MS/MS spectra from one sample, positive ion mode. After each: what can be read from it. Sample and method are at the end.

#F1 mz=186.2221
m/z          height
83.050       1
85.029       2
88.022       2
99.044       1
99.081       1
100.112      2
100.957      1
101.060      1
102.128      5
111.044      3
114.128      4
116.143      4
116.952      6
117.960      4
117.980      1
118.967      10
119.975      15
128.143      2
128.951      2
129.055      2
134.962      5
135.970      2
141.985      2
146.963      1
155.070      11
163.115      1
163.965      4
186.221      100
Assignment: Ion formula probably C12H28N+. Possibly formed in the source. tR 21 s.

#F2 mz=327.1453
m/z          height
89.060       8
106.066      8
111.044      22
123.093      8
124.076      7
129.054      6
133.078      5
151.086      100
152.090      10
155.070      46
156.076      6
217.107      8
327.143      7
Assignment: Small ions: 124.076 C7H10NO+, 111.044 C6H7O2+, 106.066 C7H8N+, 89.060 C4H9O2+. No confident formula. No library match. tR 22 s.

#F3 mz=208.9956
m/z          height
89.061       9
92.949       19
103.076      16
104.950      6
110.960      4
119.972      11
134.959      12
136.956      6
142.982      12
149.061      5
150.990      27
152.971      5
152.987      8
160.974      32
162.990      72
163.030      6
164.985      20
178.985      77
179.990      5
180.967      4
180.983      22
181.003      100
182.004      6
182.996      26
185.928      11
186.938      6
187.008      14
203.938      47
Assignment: Mass differences fit CH2O to 178.985, CH2O2 to 162.990. No confident formula. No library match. tR 15 s.

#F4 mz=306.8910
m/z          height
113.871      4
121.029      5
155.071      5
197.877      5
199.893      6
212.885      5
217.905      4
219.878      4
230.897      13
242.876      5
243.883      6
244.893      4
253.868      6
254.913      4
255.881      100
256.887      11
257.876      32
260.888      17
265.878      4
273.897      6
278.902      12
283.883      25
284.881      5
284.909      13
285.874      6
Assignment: Likely inorganic or metal-containing ion. tR 15 s.

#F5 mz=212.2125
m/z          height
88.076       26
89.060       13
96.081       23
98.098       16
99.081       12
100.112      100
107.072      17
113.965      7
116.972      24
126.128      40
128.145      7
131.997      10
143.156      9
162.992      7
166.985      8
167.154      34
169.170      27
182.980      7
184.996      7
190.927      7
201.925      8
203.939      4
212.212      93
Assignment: Ion formula probably C12H26N3+. The call may need more than this one scan. tR 14 s.
Peak assignments: 212.212: C12H26N3+ (precursor); 169.170: C10H21N2+; 167.154: C10H19N2+; 126.128: C8H16N+; 100.112: C6H14N+; 96.081: C6H10N+

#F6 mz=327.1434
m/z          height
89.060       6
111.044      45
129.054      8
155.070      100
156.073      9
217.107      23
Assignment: Ion formula probably C16H23O7+. tR 71 s.
Peak assignments: 217.107: C10H17O5+; 155.070: C8H11O3+; 129.054: C6H9O3+; 111.044: C6H7O2+; 89.060: C4H9O2+

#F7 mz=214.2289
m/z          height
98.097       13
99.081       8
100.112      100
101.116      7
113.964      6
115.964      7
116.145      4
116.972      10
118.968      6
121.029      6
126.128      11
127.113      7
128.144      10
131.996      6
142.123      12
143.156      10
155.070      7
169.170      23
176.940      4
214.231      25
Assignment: Small ions: 169.170 C10H21N2+, 128.144 C8H18N+, 126.128 C8H16N+, 100.112 C6H14N+, 98.097 C6H12N+. No confident formula. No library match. tR 13 s.

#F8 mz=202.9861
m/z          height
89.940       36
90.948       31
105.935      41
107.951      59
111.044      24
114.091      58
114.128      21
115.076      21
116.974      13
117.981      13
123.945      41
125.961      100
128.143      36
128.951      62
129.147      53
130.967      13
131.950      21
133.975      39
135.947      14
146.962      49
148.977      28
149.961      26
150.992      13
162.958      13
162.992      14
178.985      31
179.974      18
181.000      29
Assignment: Likely inorganic or metal-containing ion. tR 16 s.

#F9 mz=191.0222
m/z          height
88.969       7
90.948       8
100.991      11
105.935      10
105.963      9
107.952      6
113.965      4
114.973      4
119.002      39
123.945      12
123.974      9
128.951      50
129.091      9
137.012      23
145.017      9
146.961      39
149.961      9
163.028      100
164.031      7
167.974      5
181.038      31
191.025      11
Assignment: Likely metal adduct ion. tR 27 s.

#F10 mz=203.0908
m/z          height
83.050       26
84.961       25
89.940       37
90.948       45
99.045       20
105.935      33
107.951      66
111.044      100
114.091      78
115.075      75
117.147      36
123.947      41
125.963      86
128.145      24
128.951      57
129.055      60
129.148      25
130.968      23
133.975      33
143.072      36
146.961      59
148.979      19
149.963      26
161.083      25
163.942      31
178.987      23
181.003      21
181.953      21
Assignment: C9H15O5+; most likely C9H14O5 as [M+H]+. No structure assigned. tR 33 s.

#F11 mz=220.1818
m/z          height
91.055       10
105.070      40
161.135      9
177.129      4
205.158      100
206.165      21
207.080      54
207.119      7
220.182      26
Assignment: Ion formula probably C13H22N3+. tR 3 s.
Peak assignments: 220.182: C13H22N3+ (precursor); 206.165: C12H20N3+; 205.158: C12H19N3+•; 105.070: C8H9+

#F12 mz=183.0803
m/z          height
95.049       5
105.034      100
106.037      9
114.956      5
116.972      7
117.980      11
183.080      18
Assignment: [M+H]+ of C13H10O, probably Benzophenone, O=C(c1ccccc1)c1ccccc1. tR 20 s.
Peak assignments: 183.080: C13H11O+ (precursor); 105.034: C7H5O+ benzoyl; 95.049: C6H7O+
Candidates for C13H10O [M+H]+, with the chance of each: Benzophenone, O=C(c1ccccc1)c1ccccc1: 0.78; none of these: 0.22

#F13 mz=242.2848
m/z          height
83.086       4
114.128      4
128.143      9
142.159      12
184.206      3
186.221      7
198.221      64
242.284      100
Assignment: Ion formula probably C16H36N+. This scan alone may not settle the call. tR 21 s.
Peak assignments: 242.284: C16H36N+ (precursor); 198.221: C13H28N+; 186.221: C12H28N+; 184.206: C12H26N+; 142.159: C9H20N+; 128.143: C8H18N+; 114.128: C7H16N+; 83.086: C6H11+

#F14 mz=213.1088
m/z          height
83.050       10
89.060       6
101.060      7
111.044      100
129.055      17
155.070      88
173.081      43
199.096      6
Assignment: Small ions: 101.060 C5H9O2+, 89.060 C4H9O2+. No confident formula. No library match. tR 62 s.

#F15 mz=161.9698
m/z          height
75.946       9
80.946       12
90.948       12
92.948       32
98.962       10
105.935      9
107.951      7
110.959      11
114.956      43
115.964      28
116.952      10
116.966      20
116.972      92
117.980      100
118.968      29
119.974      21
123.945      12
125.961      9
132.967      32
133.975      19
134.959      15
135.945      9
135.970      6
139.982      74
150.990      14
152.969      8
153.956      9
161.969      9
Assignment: Mass differences fit HCN to 134.959, CO to 133.975, CO2 to 117.980, CH2O2 to 115.964. No confident formula. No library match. tR 13 s.

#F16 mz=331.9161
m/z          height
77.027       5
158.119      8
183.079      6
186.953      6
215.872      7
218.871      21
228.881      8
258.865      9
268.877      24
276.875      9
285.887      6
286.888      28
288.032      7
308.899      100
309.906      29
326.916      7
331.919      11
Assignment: Likely inorganic or metal-containing ion. tR 14 s.

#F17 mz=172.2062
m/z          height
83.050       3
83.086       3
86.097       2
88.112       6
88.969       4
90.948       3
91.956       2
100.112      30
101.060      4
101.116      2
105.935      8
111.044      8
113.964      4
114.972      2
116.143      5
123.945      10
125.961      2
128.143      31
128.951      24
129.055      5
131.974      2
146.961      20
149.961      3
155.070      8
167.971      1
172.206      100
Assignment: Ion formula probably C11H26N+. tR 20 s.

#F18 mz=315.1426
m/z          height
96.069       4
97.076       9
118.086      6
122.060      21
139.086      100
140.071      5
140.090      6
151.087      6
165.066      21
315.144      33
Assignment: Small ions: 151.087 C8H11N2O+, 122.060 C7H8NO+, 118.086 C5H12NO2+, 97.076 C5H9N2+. No confident formula. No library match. tR 19 s.

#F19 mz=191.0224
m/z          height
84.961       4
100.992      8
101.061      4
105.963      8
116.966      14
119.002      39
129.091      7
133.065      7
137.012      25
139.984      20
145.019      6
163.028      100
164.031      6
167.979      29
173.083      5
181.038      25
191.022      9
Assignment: Mass differences fit CO to 163.028. No confident formula. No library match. tR 53 s.

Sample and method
MS platform: Q Exactive
Study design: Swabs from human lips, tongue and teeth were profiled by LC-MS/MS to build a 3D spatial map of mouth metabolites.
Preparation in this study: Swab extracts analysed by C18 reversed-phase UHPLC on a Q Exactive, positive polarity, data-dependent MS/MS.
Run type: standard
Method: C18 RP-UHPLC, Q Exactive, positive mode
Dataset: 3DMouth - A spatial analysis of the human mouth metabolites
